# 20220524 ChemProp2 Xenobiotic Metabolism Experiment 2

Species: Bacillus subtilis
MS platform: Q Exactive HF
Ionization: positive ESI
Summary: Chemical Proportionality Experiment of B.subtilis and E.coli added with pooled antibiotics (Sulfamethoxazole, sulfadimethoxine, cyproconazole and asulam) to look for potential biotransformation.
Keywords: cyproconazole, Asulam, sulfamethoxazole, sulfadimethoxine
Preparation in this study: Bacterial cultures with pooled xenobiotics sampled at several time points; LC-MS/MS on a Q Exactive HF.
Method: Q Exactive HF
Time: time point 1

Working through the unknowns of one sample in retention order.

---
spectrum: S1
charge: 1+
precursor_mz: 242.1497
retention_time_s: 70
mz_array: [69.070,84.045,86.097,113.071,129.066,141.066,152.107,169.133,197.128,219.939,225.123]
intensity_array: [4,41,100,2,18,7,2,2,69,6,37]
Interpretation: Tentatively CC(C)CC1NC(=O)C(CCC(N)=O)NC1=O or a related isomer (C11H19N3O3, [M+H]+). Class: Carboxylic acids and derivatives.
Candidates for C11H19N3O3 [M+H]+, with the chance of each: CC(C)CC1NC(=O)C(CCC(N)=O)NC1=O 64% | 3-(5-butan-2-yl-3,6-dioxopiperazin-2-yl)propanamide, CCC(C)C1NC(=O)C(CCC(N)=O)NC1=O (in silico) 3% | something else 33%
Peaks: 84.045 C4H6NO+ | 86.097 C5H12N+ | 129.066 C5H9N2O2+ | 141.066 C6H9N2O2+ | 197.128 C10H17N2O2+ loss of CH3NO | 225.123 C11H17N2O3+ loss of NH3

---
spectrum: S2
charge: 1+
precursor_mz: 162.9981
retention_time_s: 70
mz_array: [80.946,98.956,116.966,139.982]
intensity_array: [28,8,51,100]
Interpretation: Likely inorganic or metal-containing ion.

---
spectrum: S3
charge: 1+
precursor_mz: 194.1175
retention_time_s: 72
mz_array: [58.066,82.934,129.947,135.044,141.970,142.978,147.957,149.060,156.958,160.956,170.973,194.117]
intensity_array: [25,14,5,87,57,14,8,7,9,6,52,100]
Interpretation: Composition C11H16NO2+; not identified further. This scan alone may not settle the call.

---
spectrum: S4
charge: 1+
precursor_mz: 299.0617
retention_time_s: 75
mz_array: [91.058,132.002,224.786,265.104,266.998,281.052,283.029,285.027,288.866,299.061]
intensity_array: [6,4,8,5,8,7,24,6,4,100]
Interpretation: Likely metal adduct ion.

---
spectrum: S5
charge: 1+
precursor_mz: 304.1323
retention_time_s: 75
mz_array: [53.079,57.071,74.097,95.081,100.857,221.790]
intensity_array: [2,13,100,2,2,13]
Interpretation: Tentative composition C12H22N3O4S+. This scan alone may not settle the call.
Candidates for C12H18N2O4S [M+NH4]+, with the chance of each: 4-Hydroxytolbutamide, CCCCNC(=O)NS(=O)(=O)c1ccc(CO)cc1 20% | something else 80%
Peaks: 57.071 C4H9+ | 74.097 C4H12N+

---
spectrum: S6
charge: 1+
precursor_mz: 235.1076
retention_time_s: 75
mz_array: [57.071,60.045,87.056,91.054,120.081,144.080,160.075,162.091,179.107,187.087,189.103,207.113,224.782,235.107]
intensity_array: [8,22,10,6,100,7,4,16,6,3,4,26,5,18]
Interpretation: Tentatively CYCLO(-PHE-SER), O=C1NC(Cc2ccccc2)C(=O)NC1CO or a related isomer (C12H14N2O3, [M+H]+). Class: Carboxylic acids and derivatives.
Candidates, with the chance of each: CYCLO(-PHE-SER), O=C1NC(Cc2ccccc2)C(=O)NC1CO as [M+H]+ 62% | Ser-phe, NC(CO)C(=O)NC(Cc1ccccc1)C(=O)O as [M+H-H2O]+ 6% | something else 32%
Peaks: 57.071 C4H9+ | 60.045 C2H6NO+ | 87.056 C3H7N2O+ | 91.054 C7H7+ | 120.081 C8H10N+ | 144.080 C10H10N+ loss of C2H5NO3 | 162.091 C10H12NO+ loss of C2H3NO2 | 179.107 C11H15O2+ loss of CN2O | 207.113 C11H15N2O2+ loss of CO | 235.107 C12H15N2O3+ precursor

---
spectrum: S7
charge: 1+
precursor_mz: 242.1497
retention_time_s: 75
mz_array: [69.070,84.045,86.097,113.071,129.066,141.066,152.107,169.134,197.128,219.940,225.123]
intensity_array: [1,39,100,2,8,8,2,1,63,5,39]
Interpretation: Tentatively CC(C)CC1NC(=O)C(CCC(N)=O)NC1=O or a related isomer (C11H19N3O3, [M+H]+). Class: Carboxylic acids and derivatives.
Candidates for C11H19N3O3 [M+H]+, with the chance of each: CC(C)CC1NC(=O)C(CCC(N)=O)NC1=O 64% | 3-(5-butan-2-yl-3,6-dioxopiperazin-2-yl)propanamide, CCC(C)C1NC(=O)C(CCC(N)=O)NC1=O (in silico) 3% | something else 33%
Peaks: 84.045 C4H6NO+ | 86.097 C5H12N+ | 129.066 C5H9N2O2+ | 141.066 C6H9N2O2+ | 197.128 C10H17N2O2+ loss of CH3NO | 225.123 C11H17N2O3+ loss of NH3

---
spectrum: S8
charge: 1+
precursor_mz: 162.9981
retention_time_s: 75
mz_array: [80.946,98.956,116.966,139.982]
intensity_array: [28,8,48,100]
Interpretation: Likely inorganic or metal-containing ion.

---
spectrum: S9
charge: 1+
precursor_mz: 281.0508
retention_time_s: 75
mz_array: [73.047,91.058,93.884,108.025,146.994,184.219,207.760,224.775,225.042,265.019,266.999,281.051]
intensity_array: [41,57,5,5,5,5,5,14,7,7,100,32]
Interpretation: Likely siloxane background ion.

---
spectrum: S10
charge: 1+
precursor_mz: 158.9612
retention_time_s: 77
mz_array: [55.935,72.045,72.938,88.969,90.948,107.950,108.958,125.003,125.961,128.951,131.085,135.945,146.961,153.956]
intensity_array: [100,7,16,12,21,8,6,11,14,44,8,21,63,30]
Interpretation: Likely inorganic or metal-containing ion.

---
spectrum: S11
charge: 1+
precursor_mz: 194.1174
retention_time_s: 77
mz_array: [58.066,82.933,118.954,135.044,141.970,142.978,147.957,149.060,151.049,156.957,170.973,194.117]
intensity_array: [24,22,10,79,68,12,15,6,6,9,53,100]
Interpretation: Composition C11H16NO2+; not identified further. This scan alone may not settle the call.

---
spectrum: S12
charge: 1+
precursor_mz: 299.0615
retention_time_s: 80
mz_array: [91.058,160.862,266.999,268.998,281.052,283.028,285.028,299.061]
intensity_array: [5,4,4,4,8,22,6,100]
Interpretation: Likely metal adduct ion.

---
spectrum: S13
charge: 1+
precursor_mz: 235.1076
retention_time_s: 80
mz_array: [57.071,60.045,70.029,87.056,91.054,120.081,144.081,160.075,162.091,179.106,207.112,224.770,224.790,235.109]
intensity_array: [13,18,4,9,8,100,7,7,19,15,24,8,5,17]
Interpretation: Tentatively CYCLO(-PHE-SER), O=C1NC(Cc2ccccc2)C(=O)NC1CO or a related isomer (C12H14N2O3, [M+H]+). Class: Carboxylic acids and derivatives.
Candidates, with the chance of each: CYCLO(-PHE-SER), O=C1NC(Cc2ccccc2)C(=O)NC1CO as [M+H]+ 60% | Ser-phe, NC(CO)C(=O)NC(Cc1ccccc1)C(=O)O as [M+H-H2O]+ 6% | something else 34%
Peaks: 57.071 C4H9+ | 60.045 C2H6NO+ | 87.056 C3H7N2O+ | 91.054 C7H7+ | 120.081 C8H10N+ | 144.081 C10H10N+ loss of C2H5NO3 | 160.075 C10H10NO+ loss of C2H5NO2 | 162.091 C10H12NO+ loss of C2H3NO2 | 179.106 C11H15O2+ loss of CN2O | 207.112 C11H15N2O2+ loss of CO | 235.109 C12H15N2O3+ precursor

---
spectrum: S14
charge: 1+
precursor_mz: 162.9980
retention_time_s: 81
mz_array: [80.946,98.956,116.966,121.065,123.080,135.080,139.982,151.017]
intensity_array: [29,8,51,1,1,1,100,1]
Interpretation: Likely inorganic or metal-containing ion.

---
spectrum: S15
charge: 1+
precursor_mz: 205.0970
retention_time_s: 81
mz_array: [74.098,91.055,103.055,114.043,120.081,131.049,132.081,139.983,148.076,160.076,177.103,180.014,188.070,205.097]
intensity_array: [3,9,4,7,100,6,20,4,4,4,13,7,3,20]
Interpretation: Tentatively O=C1CNC(=O)C(Cc2ccccc2)N1 or a related isomer (C11H12N2O2, [M+H]+). Class: Carboxylic acids and derivatives.
Candidates for C11H12N2O2 [M+H]+, with the chance of each: O=C1CNC(=O)C(Cc2ccccc2)N1 58% | something else 42%
Peaks: 91.055 C7H7+ | 103.055 C8H7+ | 120.081 C8H10N+ loss of C3H3NO2 | 131.049 C9H7O+ loss of C2H6N2O | 132.081 C9H10N+ loss of C2H3NO2 | 148.076 C9H10NO+ loss of C2H3NO | 160.076 C10H10NO+ loss of CH3NO | 177.103 C10H13N2O+ loss of CO | 205.097 C11H13N2O2+ precursor
